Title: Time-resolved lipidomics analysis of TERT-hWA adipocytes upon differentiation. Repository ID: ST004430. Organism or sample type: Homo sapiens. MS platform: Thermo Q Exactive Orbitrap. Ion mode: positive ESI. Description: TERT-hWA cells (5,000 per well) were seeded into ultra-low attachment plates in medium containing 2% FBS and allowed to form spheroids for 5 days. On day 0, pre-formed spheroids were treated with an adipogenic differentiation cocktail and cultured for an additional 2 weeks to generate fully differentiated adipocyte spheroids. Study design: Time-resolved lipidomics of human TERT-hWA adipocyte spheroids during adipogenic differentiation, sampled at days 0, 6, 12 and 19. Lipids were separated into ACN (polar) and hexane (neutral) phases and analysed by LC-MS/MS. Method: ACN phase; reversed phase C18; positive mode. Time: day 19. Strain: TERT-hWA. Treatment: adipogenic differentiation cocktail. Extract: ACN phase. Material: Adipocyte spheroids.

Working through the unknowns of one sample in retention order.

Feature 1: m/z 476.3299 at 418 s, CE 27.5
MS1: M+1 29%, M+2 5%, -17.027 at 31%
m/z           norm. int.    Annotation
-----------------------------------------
57.0706       45            C4H9+
90.9773       48
97.0087       49
164.9209      54
291.1144      165           C16H20O3P+
347.1776      999           C20H28O3P+
403.2405      319           C24H36O3P+
407.2356      255
459.3039      44            C28H44O3P+
463.2985      107
-> [M+NH4]+ of C28H43O3P; best candidate, uncertain: bis(2,4-ditert-butylphenyl) hydrogen phosphite, CC(C)(C)c1ccc(OP(O)Oc2ccc(C(C)(C)C)cc2C(C)(C)C)c(C(C)(C)C)c1. Likely class: Benzene and substituted derivatives.
Possible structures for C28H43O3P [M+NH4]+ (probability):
- bis(2,4-ditert-butylphenyl) hydrogen phosphite, CC(C)(C)c1ccc(OP(O)Oc2ccc(C(C)(C)C)cc2C(C)(C)C)c(C(C)(C)C)c1 0.56
- none of these 0.44

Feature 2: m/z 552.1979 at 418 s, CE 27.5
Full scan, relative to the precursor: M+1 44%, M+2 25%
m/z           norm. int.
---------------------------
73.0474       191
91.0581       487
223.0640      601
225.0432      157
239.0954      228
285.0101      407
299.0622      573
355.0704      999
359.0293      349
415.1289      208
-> Reads as siloxane background ion.

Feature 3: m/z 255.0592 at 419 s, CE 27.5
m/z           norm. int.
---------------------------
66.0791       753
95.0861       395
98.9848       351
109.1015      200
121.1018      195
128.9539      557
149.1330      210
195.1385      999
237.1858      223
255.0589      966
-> Unknown. The spectrum may be mixed.

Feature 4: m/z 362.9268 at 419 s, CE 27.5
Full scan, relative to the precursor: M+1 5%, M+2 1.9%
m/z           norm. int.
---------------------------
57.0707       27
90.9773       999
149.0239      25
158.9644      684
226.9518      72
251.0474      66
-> Likely salt cluster ion: C5H5O10Na6+.

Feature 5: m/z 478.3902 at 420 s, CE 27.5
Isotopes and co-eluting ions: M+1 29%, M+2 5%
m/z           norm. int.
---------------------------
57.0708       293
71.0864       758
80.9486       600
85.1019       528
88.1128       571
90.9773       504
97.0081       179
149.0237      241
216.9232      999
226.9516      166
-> Tentative composition C29H52NO4+. A better scan would help confirm this. Some main peaks are unassigned, so the spectrum may be mixed.

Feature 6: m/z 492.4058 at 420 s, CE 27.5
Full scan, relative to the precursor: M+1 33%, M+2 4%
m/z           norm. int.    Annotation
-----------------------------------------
57.0707       285           C4H9+
71.0864       352           C5H11+
85.1018       468           C6H13+
90.9772       179
97.0064       181
102.1283      999
149.0234      390           C8H5O3+
270.2427      377           C16H32NO2+
288.9221      257
492.4027      175           C30H54NO4+ (precursor)
-> Tentative composition C30H54NO4+.

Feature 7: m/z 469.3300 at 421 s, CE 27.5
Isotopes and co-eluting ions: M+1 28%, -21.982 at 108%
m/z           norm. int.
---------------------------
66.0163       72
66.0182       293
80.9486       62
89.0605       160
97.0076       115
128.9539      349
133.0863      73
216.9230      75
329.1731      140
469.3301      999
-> Tentative composition C28H46NaO4+. A better scan would help confirm this.

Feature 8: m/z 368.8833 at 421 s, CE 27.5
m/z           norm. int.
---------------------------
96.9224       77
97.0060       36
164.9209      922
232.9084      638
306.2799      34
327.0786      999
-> Reads as inorganic or metal-containing ion. The spectrum may be mixed.
